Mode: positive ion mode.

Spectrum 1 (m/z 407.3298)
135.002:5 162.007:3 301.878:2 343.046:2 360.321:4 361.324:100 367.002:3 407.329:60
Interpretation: Ion formula probably C23H45NNaO3+. What was isolated is the M+1 isotope of that ion. Observed at 399 s. Collision energy 27.

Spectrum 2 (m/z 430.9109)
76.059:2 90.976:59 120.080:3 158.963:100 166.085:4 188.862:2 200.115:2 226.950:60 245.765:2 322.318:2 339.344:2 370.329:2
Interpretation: Reads as inorganic or metal-containing ion. Estimated probability 0.80. The spectrum may be mixed. Observed at 399 s. Collision energy 27.

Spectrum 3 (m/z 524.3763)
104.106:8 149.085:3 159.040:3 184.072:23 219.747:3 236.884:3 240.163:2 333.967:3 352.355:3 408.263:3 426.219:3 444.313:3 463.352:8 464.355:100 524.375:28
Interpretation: The ion is C32H52NaO4+. What was isolated is the M+1 isotope of that ion. Observed at 399 s. Collision energy 27.

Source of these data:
Species: Helicoverpa armigera
MS platform: Thermo Fusion Tribrid Orbitrap
Sample metadata: material: whole larvae; time: early response (0.5-6 h); medium: artificial diet; treatment: artificial diet with rCanPI-7 protease inhibitor; method: positive mode; sample source: Early
Dataset: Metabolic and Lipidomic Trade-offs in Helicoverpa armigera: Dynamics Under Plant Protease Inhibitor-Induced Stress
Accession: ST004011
